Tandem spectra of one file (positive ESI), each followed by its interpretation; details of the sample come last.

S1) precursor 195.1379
[195.1381, 336] "C12H19O2+ precursor" | [177.1273, 274] "C12H17O+ loss of H2O" | [159.1169, 85] "C12H15+ loss of 2 H2O" | [149.1326, 261] "C11H17+ loss of CH2O2" | [138.0996, 49] | [137.0961, 999] "C9H13O+ loss of C3H6O" | [136.0474, 84] | [135.1168, 147] "C10H15+ loss of C2H4O2" | [135.0441, 456] | [121.1012, 807] "C9H13+ loss of C3H6O2" | [119.0856, 184] "C9H11+ loss of C3H8O2" | [113.9638, 96] | [111.0804, 127] "C7H11O+ loss of C5H8O" | [109.1014, 104] "C8H13+ loss of C4H6O2" | [107.0856, 153] "C8H11+ loss of C4H8O2" | [93.0698, 126] "C7H9+ loss of C5H10O2" | [89.0598, 101] | [85.0649, 113] "C5H9O+ loss of C7H10O" | [81.0700, 51] "C6H9+ loss of C6H10O2" | [69.0702, 54] "C5H9+ loss of C7H10O2" | [67.0545, 46] "C5H7+ loss of C7H12O2" | [58.0656, 145]
The ion is C12H19O2+. This scan alone may not settle the call. (p = 0.98). Observed at 170 s.

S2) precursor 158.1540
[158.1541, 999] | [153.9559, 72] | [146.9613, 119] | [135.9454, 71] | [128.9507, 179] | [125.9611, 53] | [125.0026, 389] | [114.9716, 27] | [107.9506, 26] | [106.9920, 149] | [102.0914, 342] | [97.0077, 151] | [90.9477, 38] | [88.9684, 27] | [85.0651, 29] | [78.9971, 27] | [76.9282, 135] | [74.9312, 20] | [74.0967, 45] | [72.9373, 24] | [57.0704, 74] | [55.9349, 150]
Ion C9H20NO+, likely [M+H]+ of C9H19NO; structure open. Observed at 170 s.

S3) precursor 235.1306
[235.1306, 999] "C12H20NaO3+ precursor" | [192.1382, 29] | [189.1293, 84] | [179.1070, 33] "C11H15O2+ loss of CH5NaO" | [171.1168, 26] | [163.0519, 47] | [161.1326, 42] "C12H17+ loss of H3NaO3" | [154.0465, 26] | [147.1168, 40] "C11H15+ loss of CH5NaO3" | [147.0803, 45] "C10H11O+ loss of C2H9NaO2" | [123.0441, 247] "C7H7O2+ loss of C5H13NaO" | [119.0855, 30] "C9H11+ loss of C3H9NaO3" | [111.0443, 16] "C6H7O2+ loss of C6H13NaO" | [109.1011, 41] "C8H13+ loss of C4H7NaO3" | [109.0648, 16] "C7H9O+ loss of C5H11NaO2" | [107.0856, 51] "C8H11+ loss of C4H9NaO3" | [105.0699, 43] "C8H9+ loss of C4H11NaO3" | [95.0854, 34] "C7H11+ loss of C5H9NaO3" | [95.0492, 53] "C6H7O+ loss of C6H13NaO2" | [93.0699, 27] "C7H9+ loss of C5H11NaO3" | [79.0545, 24] "C6H7+ loss of C6H13NaO3" | [67.0545, 26] "C5H7+ loss of C7H13NaO3"
Ion formula probably C12H20NaO3+. This spectrum alone may not be enough to confirm it. (p = 0.79). Observed at 170 s.
Possible structures for C12H20O3 [M+Na]+ (probability): Dihydrojasmonic Acid, CCCCCC1C(=O)CCC1CC(=O)O, p=0.21 | something else, p=0.79

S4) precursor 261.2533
[242.2478, 107] | [217.2000, 36] | [216.1960, 999] "C12H26NO2+ loss of C2H7N" | [199.1696, 167] | [198.1856, 419] "C12H24NO+ loss of C2H9NO" | [181.1587, 499] | [163.1482, 536] | [125.0962, 79] "C8H13O+ loss of C6H20N2O" | [123.1167, 76] "C9H15+ loss of C5H18N2O2" | [121.1013, 122] "C9H13+ loss of C5H20N2O2" | [111.0806, 77] "C7H11O+ loss of C7H22N2O" | [109.1013, 85] "C8H13+ loss of C6H20N2O2" | [107.0856, 123] "C8H11+ loss of C6H22N2O2" | [97.1012, 118] "C7H13+ loss of C7H20N2O2" | [97.0650, 45] "C6H9O+ loss of C8H24N2O" | [95.0856, 92] "C7H11+ loss of C7H22N2O2" | [85.0650, 40] | [83.0857, 145] "C6H11+ loss of C8H22N2O2" | [81.0700, 147] "C6H9+ loss of C8H24N2O2" | [74.0967, 70] "C4H12N+ loss of C10H21NO2" | [69.0703, 90] "C5H9+ loss of C9H24N2O2" | [57.0703, 43] "C4H9+"
Ion formula probably C14H33N2O2+. (p = 0.53). Observed at 171 s.

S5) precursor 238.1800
[196.1122, 46] | [181.1224, 36] | [163.1116, 40] "C11H15O+ loss of C3H9NO" | [159.1171, 43] "C12H15+ loss of C2H9NO2" | [143.1261, 178] | [142.1227, 999] "C8H16NO+ loss of C6H8O" | [138.0495, 698] | [136.0523, 41] | [133.0858, 41] | [123.1166, 100] "C9H15+ loss of C5H9NO2" | [123.0805, 260] "C8H11O+ loss of C6H13NO" | [121.1012, 88] "C9H13+ loss of C5H11NO2" | [109.1011, 42] "C8H13+ loss of C6H11NO2" | [107.0855, 31] | [105.0701, 30] | [99.0442, 44] "C5H7O2+ loss of C9H17N" | [98.0183, 102] | [93.0697, 33] | [89.0597, 168] | [85.0649, 30] | [84.9600, 40] | [81.0701, 76] "C6H9+ loss of C8H15NO2"
Ion C14H24NO2+, likely [M+H]+ of C14H23NO2; structure open. This scan alone may not settle the call. (p = 0.76). Observed at 172 s.

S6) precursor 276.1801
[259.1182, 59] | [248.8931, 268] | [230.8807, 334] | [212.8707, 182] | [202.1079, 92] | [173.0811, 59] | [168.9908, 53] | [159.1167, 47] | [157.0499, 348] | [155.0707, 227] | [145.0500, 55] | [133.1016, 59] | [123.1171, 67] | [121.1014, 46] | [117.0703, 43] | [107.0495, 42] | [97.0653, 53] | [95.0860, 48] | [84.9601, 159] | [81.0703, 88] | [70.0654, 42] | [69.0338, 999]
Ion formula probably C13H26NO5+. Some main peaks are unassigned, so the spectrum may be mixed. Observed at 173 s.

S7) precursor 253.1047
[235.1699, 351] | [211.1129, 391] | [193.1588, 192] | [177.1280, 217] | [175.1486, 216] | [175.1121, 194] | [165.0894, 195] "C8H14NaO2+ loss of C3H4O3" | [137.0961, 422] "C9H13O+ loss of C2H5NaO4" | [137.0576, 388] "C6H10NaO2+ loss of C5H8O3" | [133.1016, 429] "C10H13+ loss of CH5NaO5" | [125.0963, 708] "C8H13O+ loss of C3H5NaO4" | [123.1169, 347] "C9H15+ loss of C2H3NaO5" | [123.0416, 999] "C5H8NaO2+ loss of C6H10O3" | [121.1010, 503] "C9H13+ loss of C2H5NaO5" | [119.0854, 190] "C9H11+ loss of C2H7NaO5" | [115.0754, 393] "C6H11O2+ loss of C5H7NaO3" | [113.0598, 401] "C6H9O2+ loss of C5H9NaO3" | [109.1013, 200] "C8H13+ loss of C3H5NaO5" | [107.0857, 424] "C8H11+ loss of C3H7NaO5" | [95.0855, 188] "C7H11+ loss of C4H7NaO5" | [93.0700, 191] "C7H9+ loss of C4H9NaO5" | [80.9481, 151]
Ion C11H18NaO5+, likely [M+Na]+ of C11H18O5; structure open. (p = 0.79). Observed at 174 s.

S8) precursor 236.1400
[236.1416, 895] "C11H23ClNO2+ precursor" | [180.0788, 58] "C7H15ClNO2+ loss of C4H8" | [143.1262, 36] | [142.1228, 999] "C8H16NO+ loss of C3H7ClO" | [136.0525, 797] "C5H11ClNO+ loss of C6H12O" | [123.1170, 90] "C9H15+ loss of C2H8ClNO2" | [96.0212, 88] "C2H7ClNO+ loss of C9H16O" | [81.0701, 22] | [57.0703, 32]
Ion formula probably C11H23ClNO2+. This scan alone may not settle the call. (p = 0.64). Observed at 174 s.
Possible structures for C11H22ClNO2 [M+H]+ (probability): CC1(C)CC(O)CC(C)(C)N1OCCCl (in silico), p=0.10 | something else, p=0.90

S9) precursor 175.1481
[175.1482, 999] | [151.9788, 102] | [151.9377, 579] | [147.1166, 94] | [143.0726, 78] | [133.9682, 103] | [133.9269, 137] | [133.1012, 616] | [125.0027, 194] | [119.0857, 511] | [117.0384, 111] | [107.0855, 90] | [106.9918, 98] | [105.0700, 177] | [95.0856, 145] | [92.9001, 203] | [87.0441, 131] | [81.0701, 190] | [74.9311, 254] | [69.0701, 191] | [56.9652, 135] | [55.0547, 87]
Ion formula probably C13H19+. Observed at 176 s.

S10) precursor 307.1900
[307.1884, 246] "C18H27O4+ precursor" | [289.1809, 45] "C18H25O3+ loss of H2O" | [249.1482, 37] | [207.1381, 311] "C13H19O2+ loss of C5H8O2" | [189.1276, 241] "C13H17O+ loss of C5H10O3" | [152.0788, 43] | [151.0755, 999] "C9H11O2+ loss of C9H16O2" | [137.0595, 109] "C8H9O2+ loss of C10H18O2" | [123.0806, 144] "C8H11O+ loss of C10H16O3" | [119.0858, 45] "C9H11+ loss of C9H16O4" | [115.0751, 79] "C6H11O2+ loss of C12H16O2" | [109.1013, 186] "C8H13+ loss of C10H14O4" | [109.0646, 145] "C7H9O+ loss of C11H18O3" | [102.0633, 38] | [101.0599, 75] "C5H9O2+" | [97.0646, 37] | [95.0859, 38] | [87.0440, 82] "C4H7O2+" | [83.0493, 108] "C5H7O+" | [80.9479, 87] | [69.0339, 183] "C4H5O+" | [59.0496, 91] "C3H7O+"
Ion formula probably C18H27O4+. (p = 0.76). Observed at 177 s.

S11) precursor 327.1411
[327.1413, 999] "C14H24NaO7+ precursor" | [291.1948, 21] | [227.0891, 136] "C9H16NaO5+ loss of C5H8O2" | [223.1322, 19] "C13H19O3+ loss of CH5NaO4" | [223.0943, 321] "C10H16NaO4+ loss of C4H8O3" | [213.0741, 80] "C8H14NaO5+ loss of C6H10O2" | [209.0785, 99] "C9H14NaO4+ loss of C5H10O3" | [163.0385, 21] "C9H7O3+ loss of C5H17NaO4" | [149.0966, 15] "C10H13O+ loss of C4H11NaO6" | [137.0593, 47] "C8H9O2+ loss of C6H15NaO5" | [133.1013, 20] "C10H13+ loss of C4H11NaO7" | [123.1168, 17] "C9H15+" | [123.0806, 15] "C8H11O+" | [122.0963, 16] | [111.0443, 15] "C6H7O2+" | [99.0440, 23] "C5H7O2+" | [95.0853, 15] "C7H11+" | [93.0700, 17] "C7H9+" | [89.0599, 15] "C4H9O2+" | [81.0700, 18] "C6H9+" | [80.9481, 16] | [74.0966, 145]
Ion C14H24NaO7+, likely [M+Na]+ of C14H24O7; structure open. This scan alone may not settle the call. (p = 0.90). Observed at 177 s.
Possible structures for C14H24O7 [M+Na]+ (probability): CCOC(=O)CC(C)OC(=O)CC(C)OC(=O)CC(C)O, p=0.21 | 6-[4-(4-hydroxybutanoyloxy)butanoyloxy]hexanoic acid, O=C(O)CCCCCOC(=O)CCCOC(=O)CCCO, p=0.03 | something else, p=0.76

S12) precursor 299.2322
[268.1333, 47] | [255.2439, 37] | [245.1536, 88] | [239.2204, 127] | [238.2170, 339] "C15H28NO+ loss of CH3NO2" | [199.0962, 40] | [168.1383, 310] "C10H18NO+ loss of C6H13NO2" | [135.0807, 41] "C9H11O+ loss of C7H20N2O2" | [123.1169, 999] "C9H15+ loss of C7H16N2O3" | [123.0804, 96] "C8H11O+ loss of C8H20N2O2" | [121.1012, 48] "C9H13+ loss of C7H18N2O3" | [112.0757, 106] "C6H10NO+ loss of C10H21NO2" | [109.1012, 90] "C8H13+ loss of C8H18N2O3" | [107.0853, 37] | [100.0757, 47] "C5H10NO+ loss of C11H21NO2" | [95.0855, 134] "C7H11+" | [86.0601, 702] "C4H8NO+" | [81.0700, 400] "C6H9+" | [79.0544, 48] "C6H7+" | [67.0546, 82] "C5H7+" | [58.0656, 268] "C3H8N+" | [57.0704, 44] "C4H9+"
Ion formula probably C16H31N2O3+. This ion alone may not settle the call. (p = 0.51). Observed at 178 s.

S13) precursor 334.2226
[257.1287, 999] | [219.1744, 270] "C15H23O+ loss of CH9NO5" | [147.0808, 83] "C10H11O+ loss of C6H21NO5" | [139.1120, 74] "C9H15O+ loss of C7H17NO5" | [133.0652, 69] "C9H9O+" | [131.0860, 65] "C10H11+" | [121.1015, 148] "C9H13+" | [119.0859, 73] "C9H11+" | [113.0600, 268] "C6H9O2+" | [111.0811, 70] "C7H11O+" | [105.0704, 170] "C8H9+" | [99.0444, 208] "C5H7O2+" | [97.0651, 177] "C6H9O+" | [95.0857, 141] "C7H11+" | [93.0702, 141] "C7H9+" | [91.0544, 80] "C7H7+" | [83.0495, 228] "C5H7O+" | [81.0703, 254] "C6H9+" | [79.0546, 87] "C6H7+" | [71.0496, 80] "C4H7O+" | [69.0703, 143] "C5H9+" | [67.0547, 78] "C5H7+"
The ion is C16H32NO6+. Class: Organooxygen compounds. This scan alone may not settle the call. (p = 0.91). Observed at 179 s.

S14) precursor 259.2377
[243.1589, 77] | [242.2472, 111] | [215.1844, 75] | [215.1641, 242] | [214.1803, 999] "C12H24NO2+ loss of C2H7N" | [213.1311, 75] | [197.1540, 286] | [179.1432, 430] | [161.1326, 422] | [137.1325, 90] "C10H17+ loss of C4H14N2O2" | [133.1013, 79] "C10H13+ loss of C4H18N2O2" | [120.1020, 85] "C5H14NO2+ loss of C9H17N" | [119.0853, 65] "C9H11+ loss of C5H20N2O2" | [109.1016, 102] "C8H13+ loss of C6H18N2O2" | [105.0700, 68] "C8H9+ loss of C6H22N2O2" | [97.0648, 73] "C6H9O+ loss of C8H22N2O" | [95.0856, 398] "C7H11+ loss of C7H20N2O2" | [85.0649, 113] "C5H9O+ loss of C9H22N2O" | [83.0856, 117] "C6H11+ loss of C8H20N2O2" | [81.0701, 197] "C6H9+ loss of C8H22N2O2" | [69.0703, 96] "C5H9+ loss of C9H22N2O2" | [67.0546, 74] "C5H7+ loss of C9H24N2O2"
Ion C14H31N2O2+, likely [M+H]+ of C14H30N2O2; structure open. This scan alone may not settle the call. (p = 0.75). Observed at 180 s.

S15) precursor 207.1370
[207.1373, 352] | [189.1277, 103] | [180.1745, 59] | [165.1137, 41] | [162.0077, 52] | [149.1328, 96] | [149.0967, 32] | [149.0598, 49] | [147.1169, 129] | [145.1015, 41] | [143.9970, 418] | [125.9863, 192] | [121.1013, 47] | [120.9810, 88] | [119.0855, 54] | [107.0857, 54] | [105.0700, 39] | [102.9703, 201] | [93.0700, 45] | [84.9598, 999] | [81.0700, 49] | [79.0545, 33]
Ion formula probably C11H20NaO2+. This ion alone may not settle the call. Some main peaks are unassigned, so the spectrum may be mixed. Observed at 180 s.

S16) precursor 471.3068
[471.3063, 999] "C24H43N2O7+ precursor" | [459.1999, 66] | [402.1127, 77] | [371.2169, 447] "C18H31N2O6+ loss of C6H12O" | [324.2197, 70] "C21H28N2O+•" | [244.1551, 61] "C12H22NO4+" | [202.1077, 317] "C9H16NO4+" | [162.0766, 103] "C6H12NO4+" | [133.0862, 236] | [125.0966, 61] "C8H13O+" | [123.1171, 279] "C9H15+" | [117.0907, 61] "C6H13O2+" | [116.0709, 85] "C5H10NO2+" | [102.0910, 66] "C5H12NO+" | [91.0768, 62] | [89.0600, 617] | [87.0442, 105] "C4H7O2+" | [86.0963, 80] "C5H12N+" | [85.0651, 71] "C5H9O+" | [84.0445, 73] "C4H6NO+" | [81.0702, 85] "C6H9+" | [59.0497, 382] "C3H7O+"
Ion formula probably C24H43N2O7+. (p = 0.53). Observed at 181 s.

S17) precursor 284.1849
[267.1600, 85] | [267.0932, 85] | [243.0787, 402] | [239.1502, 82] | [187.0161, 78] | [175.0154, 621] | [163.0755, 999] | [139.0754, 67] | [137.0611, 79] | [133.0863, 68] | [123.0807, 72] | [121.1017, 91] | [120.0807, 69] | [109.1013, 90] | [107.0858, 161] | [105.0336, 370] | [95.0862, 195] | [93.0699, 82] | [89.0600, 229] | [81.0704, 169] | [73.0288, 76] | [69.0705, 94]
The ion is C15H26NO4+. This scan alone may not settle the call. Some main peaks are unassigned, so the spectrum may be mixed. Observed at 182 s.

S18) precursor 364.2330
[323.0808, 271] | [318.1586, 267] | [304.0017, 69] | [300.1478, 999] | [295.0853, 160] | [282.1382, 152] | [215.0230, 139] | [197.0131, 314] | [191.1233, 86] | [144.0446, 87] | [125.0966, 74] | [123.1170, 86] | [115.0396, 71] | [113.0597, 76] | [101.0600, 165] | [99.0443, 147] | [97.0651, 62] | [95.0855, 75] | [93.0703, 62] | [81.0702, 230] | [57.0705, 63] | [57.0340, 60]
Ion formula probably C17H34NO7+. Some main peaks are unassigned, so the spectrum may be mixed. Observed at 182 s.

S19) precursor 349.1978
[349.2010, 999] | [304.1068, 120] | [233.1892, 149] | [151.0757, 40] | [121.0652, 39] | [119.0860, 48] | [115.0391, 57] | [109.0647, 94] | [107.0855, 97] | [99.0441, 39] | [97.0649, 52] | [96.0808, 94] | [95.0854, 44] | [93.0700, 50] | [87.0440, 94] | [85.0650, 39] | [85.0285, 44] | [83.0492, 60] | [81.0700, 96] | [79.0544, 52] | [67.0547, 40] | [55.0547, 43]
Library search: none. No confident formula. Low-mass fragments fit 121.0652 C8H9O+, 119.0860 C9H11+, 115.0391 C5H7O3+, 107.0855 C8H11+, 96.0808 C6H10N+, 95.0854 C7H11+, 93.0700 C7H9+, 87.0440 C4H7O2+, 85.0285 C4H5O2+, 81.0700 C6H9+, 79.0544 C6H7+, 67.0547 C5H7+, 55.0547 C4H7+. Observed at 182 s.

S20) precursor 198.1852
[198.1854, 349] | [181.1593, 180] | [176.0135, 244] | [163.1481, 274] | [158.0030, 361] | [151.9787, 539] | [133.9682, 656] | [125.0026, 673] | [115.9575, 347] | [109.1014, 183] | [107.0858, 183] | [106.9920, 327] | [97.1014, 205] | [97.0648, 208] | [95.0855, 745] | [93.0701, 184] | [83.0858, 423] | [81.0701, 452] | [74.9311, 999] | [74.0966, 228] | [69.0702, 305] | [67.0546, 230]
The ion is C12H24NO+. Observed at 183 s.

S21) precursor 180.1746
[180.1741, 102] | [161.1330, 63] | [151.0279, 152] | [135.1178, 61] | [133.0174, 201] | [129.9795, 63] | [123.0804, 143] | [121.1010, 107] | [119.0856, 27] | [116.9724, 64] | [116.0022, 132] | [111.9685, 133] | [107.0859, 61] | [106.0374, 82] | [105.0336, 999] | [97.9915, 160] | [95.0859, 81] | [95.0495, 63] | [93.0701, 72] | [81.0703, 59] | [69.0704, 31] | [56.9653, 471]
The ion is C12H22N+. This scan alone may not settle the call. Some main peaks are unassigned, so the spectrum may be mixed. Observed at 183 s.

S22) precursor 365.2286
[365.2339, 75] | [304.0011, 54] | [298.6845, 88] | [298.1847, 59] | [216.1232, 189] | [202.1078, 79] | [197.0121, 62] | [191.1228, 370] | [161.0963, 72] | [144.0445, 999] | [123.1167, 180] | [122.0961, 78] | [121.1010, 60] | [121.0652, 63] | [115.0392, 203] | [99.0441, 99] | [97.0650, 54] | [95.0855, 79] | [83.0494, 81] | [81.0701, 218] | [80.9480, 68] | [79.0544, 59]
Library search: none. No confident formula. Low-mass fragments fit 123.1167 C9H15+, 122.0961 C8H12N+, 121.1010 C9H13+, 121.0652 C8H9O+, 115.0392 C5H7O3+, 95.0855 C7H11+, 81.0701 C6H9+, 79.0544 C6H7+. Observed at 183 s.

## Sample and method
Source given for the study: environmental samples
Acquired on: Q Exactive
Preparation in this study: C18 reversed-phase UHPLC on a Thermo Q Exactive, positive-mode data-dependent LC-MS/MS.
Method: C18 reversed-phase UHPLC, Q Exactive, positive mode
Data set: EMP 500 Metabolomics
Tags: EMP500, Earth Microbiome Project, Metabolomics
